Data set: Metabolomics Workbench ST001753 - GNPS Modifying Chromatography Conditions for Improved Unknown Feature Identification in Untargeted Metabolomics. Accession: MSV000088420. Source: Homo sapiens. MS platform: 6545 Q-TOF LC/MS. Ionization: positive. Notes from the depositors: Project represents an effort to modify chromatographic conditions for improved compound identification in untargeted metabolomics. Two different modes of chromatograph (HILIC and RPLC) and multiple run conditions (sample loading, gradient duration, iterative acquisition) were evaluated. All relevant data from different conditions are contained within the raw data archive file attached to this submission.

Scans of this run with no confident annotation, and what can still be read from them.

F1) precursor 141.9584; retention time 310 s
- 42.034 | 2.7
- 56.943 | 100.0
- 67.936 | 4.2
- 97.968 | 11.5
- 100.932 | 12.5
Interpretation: Likely inorganic or metal-containing ion.

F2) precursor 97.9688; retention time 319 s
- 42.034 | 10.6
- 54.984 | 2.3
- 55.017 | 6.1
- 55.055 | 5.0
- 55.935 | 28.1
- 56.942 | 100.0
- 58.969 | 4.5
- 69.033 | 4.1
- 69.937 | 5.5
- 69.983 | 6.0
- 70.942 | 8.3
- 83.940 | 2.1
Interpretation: Likely inorganic or metal-containing ion.

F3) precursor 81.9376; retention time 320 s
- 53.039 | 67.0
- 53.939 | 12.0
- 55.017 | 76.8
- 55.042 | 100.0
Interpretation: Likely inorganic or metal-containing ion. A better scan would help confirm this.

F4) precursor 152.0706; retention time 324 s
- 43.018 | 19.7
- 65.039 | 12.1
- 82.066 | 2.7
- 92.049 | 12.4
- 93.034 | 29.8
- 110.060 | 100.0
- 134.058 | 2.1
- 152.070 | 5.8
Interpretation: [M+H]+ of C8H9NO2; best candidate, uncertain: Acetaminophen, CC(=O)Nc1ccc(O)cc1.
Peaks: 43.018 C2H3O+ | 65.039 C5H5+ | 92.049 C6H6N+ | 93.034 C6H5O+ | 110.060 C6H8NO+ | 152.070 precursor
Structure candidates for C8H9NO2 [M+H]+, most likely first: Acetaminophen, CC(=O)Nc1ccc(O)cc1 (0.61) | other (0.39)

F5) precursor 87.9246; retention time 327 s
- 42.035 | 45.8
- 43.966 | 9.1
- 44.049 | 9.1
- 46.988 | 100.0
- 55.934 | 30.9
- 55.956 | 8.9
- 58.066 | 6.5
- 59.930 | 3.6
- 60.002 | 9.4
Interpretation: Likely inorganic or metal-containing ion.

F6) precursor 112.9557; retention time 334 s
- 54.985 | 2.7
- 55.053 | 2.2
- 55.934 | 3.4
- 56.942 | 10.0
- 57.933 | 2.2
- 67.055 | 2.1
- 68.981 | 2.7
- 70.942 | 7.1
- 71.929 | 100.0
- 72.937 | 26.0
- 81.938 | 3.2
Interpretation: Likely inorganic or metal-containing ion.

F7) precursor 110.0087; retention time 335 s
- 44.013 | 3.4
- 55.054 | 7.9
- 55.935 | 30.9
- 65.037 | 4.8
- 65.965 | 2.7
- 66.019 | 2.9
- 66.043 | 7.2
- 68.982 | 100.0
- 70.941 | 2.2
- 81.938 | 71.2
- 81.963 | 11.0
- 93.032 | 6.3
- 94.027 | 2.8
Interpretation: Likely inorganic or metal-containing ion.

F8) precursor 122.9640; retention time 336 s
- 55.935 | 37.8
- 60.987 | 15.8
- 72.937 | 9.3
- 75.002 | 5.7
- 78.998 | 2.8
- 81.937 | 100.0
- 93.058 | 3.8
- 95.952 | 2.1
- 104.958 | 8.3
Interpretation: Likely inorganic or metal-containing ion.

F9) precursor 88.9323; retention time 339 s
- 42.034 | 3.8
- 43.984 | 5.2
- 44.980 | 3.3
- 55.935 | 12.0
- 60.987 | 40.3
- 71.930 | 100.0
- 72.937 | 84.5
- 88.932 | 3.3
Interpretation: Likely inorganic or metal-containing ion.

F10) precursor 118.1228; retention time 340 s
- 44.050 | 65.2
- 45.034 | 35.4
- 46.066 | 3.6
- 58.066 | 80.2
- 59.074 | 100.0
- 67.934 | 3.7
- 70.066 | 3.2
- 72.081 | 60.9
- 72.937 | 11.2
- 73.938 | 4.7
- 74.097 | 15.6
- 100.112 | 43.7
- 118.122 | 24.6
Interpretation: [M+H]+ of C6H15NO, probably N,N-Diethylethanolamine, CCN(CC)CCO. Likely class: Organonitrogen compounds.
Peaks: 44.050 C2H6N+ | 45.034 C2H5O+ | 58.066 C3H8N+ | 72.081 C4H10N+ | 74.097 C4H12N+ | 100.112 C6H14N+ | 118.122 precursor
Structure candidates for C6H15NO [M+H]+, most likely first: N,N-Diethylethanolamine, CCN(CC)CCO (0.80) | other (0.20)

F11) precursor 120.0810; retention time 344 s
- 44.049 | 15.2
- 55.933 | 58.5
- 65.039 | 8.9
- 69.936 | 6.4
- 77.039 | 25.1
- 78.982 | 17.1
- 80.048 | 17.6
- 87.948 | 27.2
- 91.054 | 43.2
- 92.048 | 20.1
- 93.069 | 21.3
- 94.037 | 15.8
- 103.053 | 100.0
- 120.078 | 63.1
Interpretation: Neutral losses: HCN to 93.069. By mass alone: 91.054 C7H7+, 77.039 C6H5+, 65.039 C5H5+. Possible markers: 91.054 (benzyl or tropylium).

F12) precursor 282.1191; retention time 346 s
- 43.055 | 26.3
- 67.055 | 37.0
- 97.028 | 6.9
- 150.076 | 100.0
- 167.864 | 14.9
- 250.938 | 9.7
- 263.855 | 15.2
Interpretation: Neutral losses: C5H8O4 to 150.076. By mass alone: 67.055 C5H7+, 43.055 C3H7+. Candidate ion formulas, none certain: C10H20NO8+ (score 0.36, explains 69%).

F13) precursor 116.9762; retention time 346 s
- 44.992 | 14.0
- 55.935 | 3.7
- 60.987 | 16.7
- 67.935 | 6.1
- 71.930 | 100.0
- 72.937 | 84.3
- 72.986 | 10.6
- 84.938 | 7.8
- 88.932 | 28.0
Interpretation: Likely inorganic or metal-containing ion.

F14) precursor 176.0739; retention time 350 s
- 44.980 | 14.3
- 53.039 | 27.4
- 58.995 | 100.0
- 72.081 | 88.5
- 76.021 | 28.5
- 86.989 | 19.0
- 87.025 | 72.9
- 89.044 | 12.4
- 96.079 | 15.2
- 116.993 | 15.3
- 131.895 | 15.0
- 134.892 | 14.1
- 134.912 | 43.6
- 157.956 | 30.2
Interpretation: C7H14NO2S+; most likely C7H13NO2S as [M+H]+. No structure assigned. Likely class: Carboxylic acids and derivatives.
Peaks: 44.980 CHS+ | 53.039 C4H5+ | 58.995 C2H3S+ | 72.081 C4H10N+ | 76.021 C2H6NS+ | 86.989 C3H3OS+ | 87.025 C4H7S+
Structure candidates for C7H13NO2S [M+H]+, most likely first: 2-propyl-1,3-thiazolidine-4-carboxylic acid, CCCC1NC(C(=O)O)CS1 (0.10) | other (0.90)

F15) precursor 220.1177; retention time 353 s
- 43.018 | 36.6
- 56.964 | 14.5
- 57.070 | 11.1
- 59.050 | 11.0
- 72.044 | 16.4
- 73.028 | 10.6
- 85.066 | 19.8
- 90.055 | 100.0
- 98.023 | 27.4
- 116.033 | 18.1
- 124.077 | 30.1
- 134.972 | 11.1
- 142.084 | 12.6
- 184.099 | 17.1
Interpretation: [M+H]+ of C9H17NO5, probably pantothenic acid, CC(C)(CO)C(O)C(=O)NCCC(=O)O.
Peaks: 43.018 C2H3O+ | 57.070 C4H9+ | 59.050 C3H7O+ | 72.044 C3H6NO+ | 73.028 C3H5O2+ | 85.066 C5H9O+ | 90.055 C3H8NO2+ | 98.023 C4H4NO2+
Structure candidates for C9H17NO5 [M+H]+, most likely first: pantothenic acid, CC(C)(CO)C(O)C(=O)NCCC(=O)O (0.83) | other (0.17)

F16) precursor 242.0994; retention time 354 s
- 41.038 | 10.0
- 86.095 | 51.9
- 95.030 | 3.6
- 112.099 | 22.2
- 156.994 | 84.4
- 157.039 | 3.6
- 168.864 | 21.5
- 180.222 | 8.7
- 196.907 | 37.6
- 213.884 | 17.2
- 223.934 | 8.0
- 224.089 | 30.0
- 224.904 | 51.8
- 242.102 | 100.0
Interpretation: Neutral losses: H2O to 224.089. By mass alone: 41.038 C3H5+.

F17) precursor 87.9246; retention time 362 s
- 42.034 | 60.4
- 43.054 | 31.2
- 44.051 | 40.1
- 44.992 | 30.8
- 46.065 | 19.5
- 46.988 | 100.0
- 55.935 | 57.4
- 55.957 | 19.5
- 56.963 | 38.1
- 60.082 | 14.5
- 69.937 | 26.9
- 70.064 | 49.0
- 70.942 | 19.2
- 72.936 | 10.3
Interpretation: Likely inorganic or metal-containing ion.

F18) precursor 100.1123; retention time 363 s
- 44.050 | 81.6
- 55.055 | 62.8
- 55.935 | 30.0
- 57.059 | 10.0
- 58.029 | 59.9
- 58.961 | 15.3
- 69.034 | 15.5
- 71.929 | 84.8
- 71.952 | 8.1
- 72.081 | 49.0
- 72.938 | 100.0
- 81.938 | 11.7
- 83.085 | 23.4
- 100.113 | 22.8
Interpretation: C6H14N+; most likely C6H13N as [M+H]+. No structure assigned. Some main peaks are unassigned, so the spectrum may be mixed.

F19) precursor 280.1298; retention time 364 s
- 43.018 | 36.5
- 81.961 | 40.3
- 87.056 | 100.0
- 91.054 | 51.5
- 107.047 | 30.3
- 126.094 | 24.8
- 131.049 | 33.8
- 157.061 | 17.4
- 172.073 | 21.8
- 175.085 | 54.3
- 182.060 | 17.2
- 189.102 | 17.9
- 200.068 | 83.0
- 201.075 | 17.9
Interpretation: Tentatively asparaginyl-phenylalanine, NC(=O)CC(N)C(=O)NC(Cc1ccccc1)C(=O)O or a related isomer (C13H17N3O4, [M+H]+). Likely class: Carboxylic acids and derivatives.
Peaks: 43.018 C2H3O+ | 87.056 C3H7N2O+ | 91.054 C7H7+ | 131.049 C9H7O+ | 157.061 C6H9N2O3+ | 182.060 C12H8NO+ | 189.102 C11H13N2O+ | 200.068 C7H10N3O4+
Structure candidates for C13H17N3O4 [M+H]+, most likely first: asparaginyl-phenylalanine, NC(=O)CC(N)C(=O)NC(Cc1ccccc1)C(=O)O (0.53) | other (0.47)

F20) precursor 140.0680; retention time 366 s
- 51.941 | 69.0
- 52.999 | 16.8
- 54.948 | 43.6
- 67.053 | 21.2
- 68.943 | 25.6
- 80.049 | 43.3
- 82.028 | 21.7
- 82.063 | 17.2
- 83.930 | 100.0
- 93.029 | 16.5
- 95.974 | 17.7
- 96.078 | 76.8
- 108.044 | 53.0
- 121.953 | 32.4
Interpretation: Likely inorganic or metal-containing ion. A better scan would help confirm this.

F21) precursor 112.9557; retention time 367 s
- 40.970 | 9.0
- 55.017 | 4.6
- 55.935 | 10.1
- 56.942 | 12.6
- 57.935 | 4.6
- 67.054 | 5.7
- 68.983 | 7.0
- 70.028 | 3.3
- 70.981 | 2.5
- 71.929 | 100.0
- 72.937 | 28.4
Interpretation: Likely inorganic or metal-containing ion.

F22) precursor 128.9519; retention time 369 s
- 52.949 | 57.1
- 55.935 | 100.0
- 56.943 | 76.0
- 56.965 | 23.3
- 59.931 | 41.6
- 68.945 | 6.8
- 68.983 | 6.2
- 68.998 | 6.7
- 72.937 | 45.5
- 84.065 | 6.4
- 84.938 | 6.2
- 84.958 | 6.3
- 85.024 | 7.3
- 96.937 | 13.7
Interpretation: Likely inorganic or metal-containing ion.

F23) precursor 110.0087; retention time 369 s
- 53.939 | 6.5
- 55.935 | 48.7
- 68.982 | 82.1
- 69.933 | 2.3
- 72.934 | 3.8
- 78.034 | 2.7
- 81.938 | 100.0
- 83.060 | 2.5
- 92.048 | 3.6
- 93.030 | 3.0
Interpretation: Likely inorganic or metal-containing ion.

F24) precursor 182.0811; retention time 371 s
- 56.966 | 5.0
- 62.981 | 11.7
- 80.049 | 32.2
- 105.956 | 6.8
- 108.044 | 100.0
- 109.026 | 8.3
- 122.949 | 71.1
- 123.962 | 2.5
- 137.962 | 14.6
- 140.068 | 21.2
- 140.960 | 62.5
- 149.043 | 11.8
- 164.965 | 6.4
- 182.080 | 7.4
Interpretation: C9H12NO3+; most likely C9H11NO3 as [M+H]+. No structure assigned. Some main peaks are unassigned, so the spectrum may be mixed.

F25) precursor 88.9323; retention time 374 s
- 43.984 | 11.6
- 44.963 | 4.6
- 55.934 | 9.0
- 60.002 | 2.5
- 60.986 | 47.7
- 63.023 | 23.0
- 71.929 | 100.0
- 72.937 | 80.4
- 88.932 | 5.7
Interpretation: Likely inorganic or metal-containing ion.

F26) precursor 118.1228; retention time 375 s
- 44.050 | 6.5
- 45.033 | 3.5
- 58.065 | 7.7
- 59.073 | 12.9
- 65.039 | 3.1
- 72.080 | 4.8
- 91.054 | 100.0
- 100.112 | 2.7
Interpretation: Ion formula C6H16NO+; adduct and structure open.

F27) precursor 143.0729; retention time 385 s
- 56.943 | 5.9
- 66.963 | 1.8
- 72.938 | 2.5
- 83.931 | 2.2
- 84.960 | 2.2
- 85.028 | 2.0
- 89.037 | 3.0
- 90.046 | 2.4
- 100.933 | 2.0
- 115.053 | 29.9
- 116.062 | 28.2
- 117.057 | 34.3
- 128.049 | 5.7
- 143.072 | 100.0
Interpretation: Neutral losses: HCN to 116.062. By mass alone: 128.049 C9H6N+.

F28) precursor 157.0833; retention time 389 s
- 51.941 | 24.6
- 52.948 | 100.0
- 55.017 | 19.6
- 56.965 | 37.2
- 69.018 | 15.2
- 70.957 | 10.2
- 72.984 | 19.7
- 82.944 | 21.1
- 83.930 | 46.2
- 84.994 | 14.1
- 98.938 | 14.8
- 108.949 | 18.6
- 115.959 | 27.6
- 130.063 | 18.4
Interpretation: No confident match or formula.

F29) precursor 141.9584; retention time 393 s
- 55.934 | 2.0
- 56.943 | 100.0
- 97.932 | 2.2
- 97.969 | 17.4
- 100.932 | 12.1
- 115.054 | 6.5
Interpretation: Likely inorganic or metal-containing ion.
